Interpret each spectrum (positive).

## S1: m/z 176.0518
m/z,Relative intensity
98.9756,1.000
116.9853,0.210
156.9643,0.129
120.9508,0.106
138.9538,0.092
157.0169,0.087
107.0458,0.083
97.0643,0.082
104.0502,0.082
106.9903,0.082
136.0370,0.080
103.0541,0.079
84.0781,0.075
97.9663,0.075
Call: Small ions: 104.0502 C7H6N+, 103.0541 C8H7+. No confident formula. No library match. Eluted at 39 s.

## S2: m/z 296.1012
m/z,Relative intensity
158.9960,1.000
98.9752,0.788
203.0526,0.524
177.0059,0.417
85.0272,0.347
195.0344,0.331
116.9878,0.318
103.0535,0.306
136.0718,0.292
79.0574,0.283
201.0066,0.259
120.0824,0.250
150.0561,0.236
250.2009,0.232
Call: Small ions: 103.0535 C8H7+. No confident formula. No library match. Eluted at 39 s.

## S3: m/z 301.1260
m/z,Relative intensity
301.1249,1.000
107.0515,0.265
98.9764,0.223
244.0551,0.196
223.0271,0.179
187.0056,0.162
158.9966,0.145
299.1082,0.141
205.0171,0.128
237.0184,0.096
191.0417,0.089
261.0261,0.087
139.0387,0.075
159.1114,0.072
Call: Small ions: 139.0387 C7H7O3+. No confident formula. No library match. Eluted at 45 s.

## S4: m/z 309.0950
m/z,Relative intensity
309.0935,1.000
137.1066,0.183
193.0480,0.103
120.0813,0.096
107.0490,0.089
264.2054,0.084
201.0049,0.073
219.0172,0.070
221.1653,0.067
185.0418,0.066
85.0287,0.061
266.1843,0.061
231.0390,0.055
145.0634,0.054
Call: Small ions: 120.0813 C8H10N+, 107.0490 C7H7O+, 85.0287 C4H5O2+. No confident formula. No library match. Eluted at 50 s.

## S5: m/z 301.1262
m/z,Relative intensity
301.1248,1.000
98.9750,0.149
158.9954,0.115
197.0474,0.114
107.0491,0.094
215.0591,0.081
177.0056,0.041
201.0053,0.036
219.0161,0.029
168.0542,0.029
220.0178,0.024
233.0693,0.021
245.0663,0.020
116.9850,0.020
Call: Best ion formula, uncertain: C12H22NaO7+. This ion alone may not settle the call. Eluted at 50 s.

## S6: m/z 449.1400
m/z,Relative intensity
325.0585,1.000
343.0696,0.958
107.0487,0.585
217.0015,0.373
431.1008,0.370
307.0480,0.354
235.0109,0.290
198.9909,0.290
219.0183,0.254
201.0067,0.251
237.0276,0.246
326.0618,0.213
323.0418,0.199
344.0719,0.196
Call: No confident formula. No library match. Eluted at 53 s.

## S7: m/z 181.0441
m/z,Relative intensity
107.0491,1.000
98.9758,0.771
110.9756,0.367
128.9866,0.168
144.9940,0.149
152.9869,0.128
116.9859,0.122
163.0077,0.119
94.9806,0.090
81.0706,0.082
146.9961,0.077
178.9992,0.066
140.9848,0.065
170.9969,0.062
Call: Small ions: 107.0491 C7H7O+, 81.0706 C6H9+. No confident formula. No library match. Eluted at 56 s.

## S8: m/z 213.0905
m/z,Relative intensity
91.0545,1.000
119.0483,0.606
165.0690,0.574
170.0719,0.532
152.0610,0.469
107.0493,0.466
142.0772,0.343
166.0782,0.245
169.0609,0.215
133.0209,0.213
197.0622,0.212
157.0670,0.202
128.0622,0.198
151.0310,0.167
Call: Ranked ion formulas (unconfirmed): C14H13O2+ 0.93. Under C14H13O2+: fragments: 165.0690 C13H9+, 119.0483 C8H7O+, 107.0493 C7H7O+, 91.0545 C7H7+. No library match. Eluted at 67 s.

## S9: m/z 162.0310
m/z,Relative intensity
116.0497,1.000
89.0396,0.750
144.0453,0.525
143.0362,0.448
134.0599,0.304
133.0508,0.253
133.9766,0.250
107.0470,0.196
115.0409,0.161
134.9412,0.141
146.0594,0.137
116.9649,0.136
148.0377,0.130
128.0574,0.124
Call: No confident formula. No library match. Eluted at 89 s.

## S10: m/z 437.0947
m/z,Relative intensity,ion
230.0422,1.000,C10H9NNaO4+
231.0441,0.161,
162.0548,0.133,C9H8NO2+
282.0298,0.082,
264.0165,0.056,
208.0617,0.055,
163.0611,0.029,
246.0087,0.029,
202.0171,0.027,
248.0510,0.022,
129.0999,0.020,
273.0332,0.019,
283.0302,0.019,
116.0658,0.018,
Call: Best ion formula, uncertain: C20H18N2NaO8+. Confidence 0.87. Eluted at 92 s.

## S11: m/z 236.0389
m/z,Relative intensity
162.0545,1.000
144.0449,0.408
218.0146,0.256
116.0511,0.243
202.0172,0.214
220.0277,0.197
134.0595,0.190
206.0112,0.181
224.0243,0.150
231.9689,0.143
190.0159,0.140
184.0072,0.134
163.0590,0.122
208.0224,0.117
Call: No confident formula. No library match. Eluted at 93 s.

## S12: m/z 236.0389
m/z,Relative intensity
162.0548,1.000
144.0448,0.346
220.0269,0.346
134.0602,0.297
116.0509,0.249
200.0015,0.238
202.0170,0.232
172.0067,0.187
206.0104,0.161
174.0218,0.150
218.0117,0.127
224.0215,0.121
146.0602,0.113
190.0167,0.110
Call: No confident formula. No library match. Eluted at 95 s.

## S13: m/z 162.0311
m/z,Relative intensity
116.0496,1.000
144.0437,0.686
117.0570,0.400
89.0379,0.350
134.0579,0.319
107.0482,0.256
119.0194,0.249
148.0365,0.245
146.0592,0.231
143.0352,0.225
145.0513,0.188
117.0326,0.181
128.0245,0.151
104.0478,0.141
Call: Small ions: 89.0379 C7H5+. No confident formula. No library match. Eluted at 95 s.

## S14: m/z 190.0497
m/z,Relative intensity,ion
144.0444,1.000,C9H6NO+ (CH2O2 lost)
162.0544,0.972,C9H8NO2+ (CO lost)
116.0499,0.965,C8H6N+ (C2H2O3 lost)
134.0608,0.798,C8H8NO+ (C2O2 lost)
134.9397,0.357,
107.0471,0.212,
116.9294,0.207,
152.9506,0.183,
143.0462,0.167,
177.0190,0.167,
92.0474,0.164,
148.0383,0.159,C8H6NO2+ (C2H2O lost)
128.0315,0.147,
145.0488,0.142,
Call: Ion C10H8NO3+, likely [M+H]+ of C10H7NO3; structure open. A better scan would help confirm this. Confidence 0.74. Eluted at 95 s.

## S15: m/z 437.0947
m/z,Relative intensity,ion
230.0421,1.000,C10H9NNaO4+
162.0546,0.114,C9H8NO2+
231.0447,0.113,
282.0286,0.041,
264.0172,0.030,
246.0062,0.026,
411.0765,0.025,
393.0659,0.017,
232.0448,0.017,
190.0462,0.015,
163.0577,0.015,
365.0685,0.015,
208.0600,0.014,
347.0588,0.010,
Call: Best ion formula, uncertain: C20H18N2NaO8+. Confidence 0.87. Eluted at 96 s.

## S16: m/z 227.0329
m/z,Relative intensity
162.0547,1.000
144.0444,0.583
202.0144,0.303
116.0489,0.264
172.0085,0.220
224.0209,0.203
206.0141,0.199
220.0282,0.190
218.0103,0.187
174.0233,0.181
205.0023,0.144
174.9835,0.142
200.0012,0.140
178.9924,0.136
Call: No confident formula. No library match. Eluted at 101 s.

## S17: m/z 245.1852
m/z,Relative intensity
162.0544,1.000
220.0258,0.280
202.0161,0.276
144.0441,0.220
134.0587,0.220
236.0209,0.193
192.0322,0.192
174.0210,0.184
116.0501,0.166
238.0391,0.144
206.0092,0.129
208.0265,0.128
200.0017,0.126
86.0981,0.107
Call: No confident formula. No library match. Eluted at 102 s.

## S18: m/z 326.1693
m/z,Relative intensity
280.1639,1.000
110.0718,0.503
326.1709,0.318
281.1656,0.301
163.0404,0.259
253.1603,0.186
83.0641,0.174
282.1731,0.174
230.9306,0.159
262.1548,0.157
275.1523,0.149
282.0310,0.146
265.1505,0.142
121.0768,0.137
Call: Mass differences fit CH2O2 to 280.1639. No confident formula. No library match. Eluted at 111 s.

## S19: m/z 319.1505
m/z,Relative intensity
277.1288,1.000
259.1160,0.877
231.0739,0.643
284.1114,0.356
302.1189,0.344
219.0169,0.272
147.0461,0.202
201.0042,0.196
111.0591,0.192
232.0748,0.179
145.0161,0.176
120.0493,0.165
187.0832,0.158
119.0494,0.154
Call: Best ion formula, uncertain: C14H19N6O3+. A better scan would help confirm this. Some main peaks are unassigned, so the spectrum may be mixed. Eluted at 120 s.

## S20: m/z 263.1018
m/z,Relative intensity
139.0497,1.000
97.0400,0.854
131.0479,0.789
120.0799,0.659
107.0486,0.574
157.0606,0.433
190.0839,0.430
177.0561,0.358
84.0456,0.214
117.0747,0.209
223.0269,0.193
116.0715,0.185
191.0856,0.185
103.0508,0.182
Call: Best ion formula, uncertain: C13H15N2O4+. Eluted at 125 s.

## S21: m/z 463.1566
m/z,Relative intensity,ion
205.0473,1.000,C9H10NaO4+
463.1561,0.607,precursor
266.0763,0.185,C11H15NaO6+•
206.0518,0.124,
107.0494,0.080,C7H7O+
205.0781,0.070,
223.0578,0.063,C9H12NaO5+
237.0959,0.060,C9H17O7+
147.0426,0.058,
267.0718,0.058,C9H15O9+
368.8869,0.055,
303.0908,0.050,
154.0887,0.044,
382.1850,0.044,
Call: Best ion formula, uncertain: C21H28NaO10+. Confidence 0.67. Eluted at 129 s.

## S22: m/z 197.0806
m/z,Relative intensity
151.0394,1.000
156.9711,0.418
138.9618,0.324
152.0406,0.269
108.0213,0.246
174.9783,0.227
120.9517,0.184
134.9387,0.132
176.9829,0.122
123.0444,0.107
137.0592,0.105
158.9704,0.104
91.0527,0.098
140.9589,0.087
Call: Ion formula C10H13O4+; adduct and structure open. Some main peaks are unassigned, so the spectrum may be mixed. Eluted at 138 s.

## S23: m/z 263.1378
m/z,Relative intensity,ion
120.0804,1.000,C8H10N+
103.0538,0.238,C8H7+
116.0706,0.145,C5H10NO2+
121.0849,0.117,
104.0574,0.093,
107.0496,0.091,C7H7O+
149.0575,0.076,
136.9846,0.074,
93.0704,0.066,C7H9+
115.9245,0.055,
181.0595,0.053,
131.0487,0.052,C9H7O+
166.0528,0.050,
216.9384,0.050,
Call: Best ion formula, uncertain: C14H19N2O3+. Confidence 0.57. Eluted at 141 s.

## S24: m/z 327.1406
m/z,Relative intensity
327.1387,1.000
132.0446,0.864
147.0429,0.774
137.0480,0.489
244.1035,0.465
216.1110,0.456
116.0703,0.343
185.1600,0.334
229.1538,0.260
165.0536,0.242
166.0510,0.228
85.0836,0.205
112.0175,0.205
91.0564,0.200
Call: Small ions: 116.0703 C5H10NO2+. No confident formula. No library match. Eluted at 142 s.

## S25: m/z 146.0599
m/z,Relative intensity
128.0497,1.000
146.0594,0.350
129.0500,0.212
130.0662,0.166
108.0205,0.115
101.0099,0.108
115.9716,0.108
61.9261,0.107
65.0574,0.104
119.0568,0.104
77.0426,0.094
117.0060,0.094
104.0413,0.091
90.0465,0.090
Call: Ion formula C9H8NO+; adduct and structure open. Eluted at 148 s.

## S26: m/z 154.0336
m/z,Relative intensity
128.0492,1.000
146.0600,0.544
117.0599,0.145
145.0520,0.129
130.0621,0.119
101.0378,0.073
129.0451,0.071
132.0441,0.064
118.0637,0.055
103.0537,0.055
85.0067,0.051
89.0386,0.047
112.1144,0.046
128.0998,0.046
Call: No confident formula. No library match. Eluted at 149 s.

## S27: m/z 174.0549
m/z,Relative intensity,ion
128.0492,1.000,C9H6N+ (CH2O2 lost)
146.0592,0.554,C9H8NO+ (CO lost)
132.0471,0.334,
129.0503,0.160,
138.9507,0.148,
91.0521,0.146,
117.0567,0.144,C8H7N+•
104.0462,0.111,
161.0485,0.108,
102.0615,0.103,
89.0755,0.101,
118.0655,0.081,C8H8N+ (C2O2 lost)
116.9391,0.079,
126.9987,0.076,
Call: Ion C10H8NO2+, likely [M+H]+ of C10H7NO2; structure open. A better scan would help confirm this. Confidence 0.86. Eluted at 153 s.
Ranked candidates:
- (2-oxo-2,3-dihydro-1H-indol-3-yl)acetic acid, O=C(O)CC1C(O)=Nc2ccccc21 as [M+H-H2O]+, p=0.06
- 1-Nitroso-2-naphthol, O=Nc1c(O)ccc2ccccc12 as [M+H]+, p=0.04
- 4-quinolinecarboxylic acid, O=C(O)c1ccnc2ccccc12 as [M+H]+, p=0.03
- other, p=0.87

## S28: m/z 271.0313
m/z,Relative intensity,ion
108.0440,1.000,C6H6NO+
156.0112,0.470,C6H6NO2S+
92.0498,0.433,C6H6N+
209.1081,0.207,
133.1009,0.176,
116.0282,0.162,C3H6N3S+
95.0869,0.144,
179.1072,0.141,
147.1166,0.136,
131.0850,0.122,
105.0694,0.118,
109.0485,0.109,
191.1400,0.108,
117.0702,0.104,
Call: [M+H]+ of C9H10N4O2S2, probably sulfamethizole, Cc1nnc(NS(=O)(=O)c2ccc(N)cc2)s1. Class: Benzene and substituted derivatives. Confidence 0.78. Eluted at 159 s.
Ranked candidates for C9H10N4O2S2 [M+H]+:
- sulfamethizole, Cc1nnc(NS(=O)(=O)c2ccc(N)cc2)s1, p=0.78
- Cc1nsc(NS(=O)(=O)c2ccc(N)cc2)n1, p=0.03
- other, p=0.19

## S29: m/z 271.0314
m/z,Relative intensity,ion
108.0444,1.000,C6H6NO+
156.0110,0.330,C6H6NO2S+
92.0497,0.255,C6H6N+
107.0486,0.122,C7H7O+
105.0685,0.103,
202.0584,0.103,
116.0272,0.093,C3H6N3S+
246.0532,0.083,
95.0856,0.079,C7H11+
129.0978,0.075,
209.1058,0.074,
247.9672,0.072,
228.0401,0.068,
179.0418,0.068,
Call: Tentatively sulfamethizole, Cc1nnc(NS(=O)(=O)c2ccc(N)cc2)s1 (C9H10N4O2S2, [M+H]+). Class: Benzene and substituted derivatives. Confidence 0.56. Eluted at 163 s.
Ranked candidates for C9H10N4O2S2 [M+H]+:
- sulfamethizole, Cc1nnc(NS(=O)(=O)c2ccc(N)cc2)s1, p=0.56
- other, p=0.44

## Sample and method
Sample origin: Mus musculus
MS platform: maXis
Method: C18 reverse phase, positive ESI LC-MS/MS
Material: feces
Time: day of treatment: d7
Treatment: 2FL in drinking water
Treatment stage: Treatment
